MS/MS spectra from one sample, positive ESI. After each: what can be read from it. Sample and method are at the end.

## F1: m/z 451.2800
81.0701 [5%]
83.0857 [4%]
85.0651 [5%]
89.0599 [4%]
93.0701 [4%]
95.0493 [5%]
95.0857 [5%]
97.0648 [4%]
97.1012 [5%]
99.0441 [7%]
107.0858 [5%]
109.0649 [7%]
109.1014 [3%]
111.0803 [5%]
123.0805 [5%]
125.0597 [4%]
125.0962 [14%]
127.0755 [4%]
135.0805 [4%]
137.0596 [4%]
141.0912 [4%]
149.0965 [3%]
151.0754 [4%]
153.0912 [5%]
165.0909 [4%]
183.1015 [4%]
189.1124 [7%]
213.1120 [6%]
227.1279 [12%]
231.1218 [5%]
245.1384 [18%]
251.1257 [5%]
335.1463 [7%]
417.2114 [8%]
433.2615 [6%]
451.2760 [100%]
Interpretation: Candidate ion formulas, none certain: C24H39N2O6+ (81% of fragment height). Fragments with one fitting formula: 149.0965 C10H13O+, 109.1014 C8H13+, 107.0858 C8H11+, 97.1012 C7H13+, 95.0857 C7H11+, 93.0701 C7H9+, 89.0599 C4H9O2+, 85.0651 C5H9O+, 83.0857 C6H11+, 81.0701 C6H9+. Often a marker: 89.0599 (polyethylene glycol unit); isomers are possible. Retention 2.6 min.

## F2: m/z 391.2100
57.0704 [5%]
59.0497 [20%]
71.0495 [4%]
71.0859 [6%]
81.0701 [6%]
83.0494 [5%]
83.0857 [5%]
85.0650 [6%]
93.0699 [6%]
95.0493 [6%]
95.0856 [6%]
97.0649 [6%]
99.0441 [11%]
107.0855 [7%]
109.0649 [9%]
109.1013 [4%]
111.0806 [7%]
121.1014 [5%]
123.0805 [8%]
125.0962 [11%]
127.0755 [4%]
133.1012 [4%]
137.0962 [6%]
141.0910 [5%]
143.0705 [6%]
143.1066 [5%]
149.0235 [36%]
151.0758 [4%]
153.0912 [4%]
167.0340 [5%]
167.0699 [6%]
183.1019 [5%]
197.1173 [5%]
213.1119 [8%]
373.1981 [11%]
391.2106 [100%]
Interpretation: Ion C22H31O6+, likely [M+H]+ of C22H30O6; structure open. A better scan would help confirm this. (p = 0.73). Retention 2.6 min.
Fragment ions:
- 57.0704 C4H9+
- 59.0497 C3H7O+
- 71.0495 C4H7O+
- 71.0859 C5H11+
- 81.0701 C6H9+
- 83.0494 C5H7O+
- 83.0857 C6H11+
- 85.0650 C5H9O+
- 93.0699 C7H9+
- 95.0493 C6H7O+
- 95.0856 C7H11+
- 97.0649 C6H9O+
- 99.0441 C5H7O2+
- 107.0855 C8H11+
- 109.0649 C7H9O+
- 109.1013 C8H13+
- 111.0806 C7H11O+
- 121.1014 C9H13+
- 123.0805 C8H11O+
- 125.0962 C8H13O+
- 127.0755 C7H11O2+
- 133.1012 C10H13+
- 137.0962 C9H13O+
- 141.0910 C8H13O2+
- 143.0705 C7H11O3+
- 143.1066 C8H15O2+
- 149.0235 C8H5O3+
- 151.0758 C9H11O2+
- 153.0912 C9H13O2+
- 167.0340 C8H7O4+
- 167.0699 C9H11O3+
- 183.1019 C10H15O3+
- 197.1173 C11H17O3+
- 213.1119 C11H17O4+
- 391.2106 C22H31O6+ (precursor)

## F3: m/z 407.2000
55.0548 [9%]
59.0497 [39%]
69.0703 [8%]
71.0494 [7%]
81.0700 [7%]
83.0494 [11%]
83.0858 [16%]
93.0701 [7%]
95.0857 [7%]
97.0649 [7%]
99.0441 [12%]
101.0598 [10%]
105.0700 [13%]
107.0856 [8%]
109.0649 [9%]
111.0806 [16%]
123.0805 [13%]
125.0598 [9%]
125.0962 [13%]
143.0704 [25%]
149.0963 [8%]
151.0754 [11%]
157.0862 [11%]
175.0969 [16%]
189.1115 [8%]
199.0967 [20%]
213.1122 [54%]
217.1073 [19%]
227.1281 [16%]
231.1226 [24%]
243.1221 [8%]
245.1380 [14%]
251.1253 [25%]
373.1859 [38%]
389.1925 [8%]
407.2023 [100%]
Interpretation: Fragments with one fitting formula: 157.0862 C8H13O3+, 107.0856 C8H11+, 105.0700 C8H9+, 95.0857 C7H11+, 93.0701 C7H9+, 83.0858 C6H11+, 83.0494 C5H7O+, 81.0700 C6H9+, 71.0494 C4H7O+, 69.0703 C5H9+, 59.0497 C3H7O+, 55.0548 C4H7+. Retention 2.6 min.

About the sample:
Organism or sample type: Homo sapiens
Mass spectrometer: Q Exactive
Method: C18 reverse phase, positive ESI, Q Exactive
Material: arm skin swab
Time: day 4
Extract: ethanol-water (9:1)
